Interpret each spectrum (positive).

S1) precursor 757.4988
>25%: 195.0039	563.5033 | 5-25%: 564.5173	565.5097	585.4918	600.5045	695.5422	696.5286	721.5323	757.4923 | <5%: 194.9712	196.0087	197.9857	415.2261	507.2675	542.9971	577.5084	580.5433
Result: Ion formula probably C39H75NaO10P+. A better scan would help confirm this. It comes off at 11.9 min.

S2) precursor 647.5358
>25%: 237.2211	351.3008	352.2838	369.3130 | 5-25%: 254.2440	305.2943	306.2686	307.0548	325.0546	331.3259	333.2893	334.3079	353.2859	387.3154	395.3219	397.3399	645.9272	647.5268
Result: Ion formula probably C39H71N2O5+. A better scan would help confirm this. Estimated probability 0.87. It comes off at 11.6 min.
Chance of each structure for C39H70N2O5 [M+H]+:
- CCC=CCC=CCC=CCCCCCCCC(=O)OC(CCCCCCCC)CCCCCCC(=O)NC(CCCN)C(=O)O 15%
- none of these 85%

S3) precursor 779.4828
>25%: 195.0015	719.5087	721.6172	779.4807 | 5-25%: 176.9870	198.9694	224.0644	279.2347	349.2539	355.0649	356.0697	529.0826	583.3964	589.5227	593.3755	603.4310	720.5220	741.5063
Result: Ion formula probably C41H73NaO10P+. It comes off at 11.9 min.

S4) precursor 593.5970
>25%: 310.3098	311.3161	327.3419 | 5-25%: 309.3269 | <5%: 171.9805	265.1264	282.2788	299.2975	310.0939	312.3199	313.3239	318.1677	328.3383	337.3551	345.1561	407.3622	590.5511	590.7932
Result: Likely formula C38H76N2O2 ([M+H]+, ion C38H77N2O2+). A better scan would help confirm this. Estimated probability 0.81. It comes off at 11.5 min.
Chance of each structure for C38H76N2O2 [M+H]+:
- CCCCCCCCCCCCCCCCCC(=O)NCCNC(=O)CCCCCCCCCCCCCCCCC 35%
- CC(C)CCCCCCCCCCCCCCC(=O)NCCNC(=O)CCCCCCCCCCCCCCC(C)C 4%
- none of these 61%

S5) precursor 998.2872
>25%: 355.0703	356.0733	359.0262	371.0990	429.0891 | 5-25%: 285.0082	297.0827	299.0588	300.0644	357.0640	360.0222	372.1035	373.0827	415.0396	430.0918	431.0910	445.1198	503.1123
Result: Likely siloxane background ion. Estimated probability 0.95. It comes off at 11.5 min.

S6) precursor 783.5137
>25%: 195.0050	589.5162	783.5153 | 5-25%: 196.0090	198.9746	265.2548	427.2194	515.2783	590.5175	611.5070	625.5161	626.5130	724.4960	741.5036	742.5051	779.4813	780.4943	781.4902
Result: Mass differences fit C2H2O to 741.5036. Ion formula probably C41H77NaO10P+. It comes off at 12.0 min.

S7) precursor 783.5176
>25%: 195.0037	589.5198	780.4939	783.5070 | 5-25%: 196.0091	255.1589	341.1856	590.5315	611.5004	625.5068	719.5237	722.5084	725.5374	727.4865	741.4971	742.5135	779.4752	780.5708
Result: Ion formula probably C41H77NaO10P+. A better scan would help confirm this. It comes off at 11.8 min.

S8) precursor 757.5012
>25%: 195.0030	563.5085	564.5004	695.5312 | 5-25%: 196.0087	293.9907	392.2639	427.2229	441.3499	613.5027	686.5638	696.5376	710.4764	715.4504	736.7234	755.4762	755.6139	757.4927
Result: Ion formula probably C39H75NaO10P+. It comes off at 11.5 min.

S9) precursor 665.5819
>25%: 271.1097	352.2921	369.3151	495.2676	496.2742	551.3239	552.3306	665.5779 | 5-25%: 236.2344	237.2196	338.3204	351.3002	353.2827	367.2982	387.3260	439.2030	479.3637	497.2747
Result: Ion formula probably C40H77N2O5+. A better scan would help confirm this. Some main peaks are unassigned, so the spectrum may be mixed. It comes off at 11.5 min.

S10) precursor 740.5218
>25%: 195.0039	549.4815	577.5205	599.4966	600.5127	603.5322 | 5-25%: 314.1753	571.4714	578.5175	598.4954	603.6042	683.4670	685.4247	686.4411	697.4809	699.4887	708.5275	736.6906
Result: Probably PE 36:4, C41H74NO8P, as [M+H]+. Estimated probability 0.74. It comes off at 11.4 min.

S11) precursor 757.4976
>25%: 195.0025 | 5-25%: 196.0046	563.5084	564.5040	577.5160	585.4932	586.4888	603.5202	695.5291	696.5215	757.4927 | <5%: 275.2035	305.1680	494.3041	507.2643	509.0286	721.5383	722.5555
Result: Ion formula probably C39H75NaO10P+. It comes off at 12.0 min.

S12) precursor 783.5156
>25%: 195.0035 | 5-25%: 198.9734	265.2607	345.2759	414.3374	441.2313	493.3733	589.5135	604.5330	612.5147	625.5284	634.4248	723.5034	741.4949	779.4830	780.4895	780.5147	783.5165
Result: Ion formula probably C41H77NaO10P+. It comes off at 11.8 min.

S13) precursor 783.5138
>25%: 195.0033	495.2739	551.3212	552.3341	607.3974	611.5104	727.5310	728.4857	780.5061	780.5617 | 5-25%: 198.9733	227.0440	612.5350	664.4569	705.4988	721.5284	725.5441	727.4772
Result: Ion formula probably C41H77NaO10P+. It comes off at 11.4 min.

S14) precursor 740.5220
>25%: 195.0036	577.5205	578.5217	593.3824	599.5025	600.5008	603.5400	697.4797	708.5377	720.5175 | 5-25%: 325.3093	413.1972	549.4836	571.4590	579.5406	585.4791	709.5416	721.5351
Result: Mass differences fit C2H8NO4P to 599.5025. Probably PE 36:4, C41H74NO8P, as [M+H]+. Estimated probability 0.74. It comes off at 11.9 min.

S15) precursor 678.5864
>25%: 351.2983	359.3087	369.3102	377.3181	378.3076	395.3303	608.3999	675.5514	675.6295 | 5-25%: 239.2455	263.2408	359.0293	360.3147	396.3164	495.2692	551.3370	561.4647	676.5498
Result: Ion formula probably C41H77N2O5+. What was isolated is the M+1 isotope of that ion. It comes off at 11.8 min.

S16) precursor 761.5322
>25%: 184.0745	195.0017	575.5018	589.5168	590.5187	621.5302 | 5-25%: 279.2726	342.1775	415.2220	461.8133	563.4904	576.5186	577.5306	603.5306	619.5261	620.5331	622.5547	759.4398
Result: Ion formula probably C41H78O10P+. It comes off at 12.2 min.

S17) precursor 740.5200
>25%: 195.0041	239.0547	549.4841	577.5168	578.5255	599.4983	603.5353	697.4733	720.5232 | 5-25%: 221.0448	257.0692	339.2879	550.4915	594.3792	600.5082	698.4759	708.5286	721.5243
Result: Tentatively the lipid PE 34:1 (C39H76NO8P, [M+Na]+). Estimated probability 0.54. It comes off at 12.0 min.

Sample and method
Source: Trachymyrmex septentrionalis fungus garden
MS platform: maXis
This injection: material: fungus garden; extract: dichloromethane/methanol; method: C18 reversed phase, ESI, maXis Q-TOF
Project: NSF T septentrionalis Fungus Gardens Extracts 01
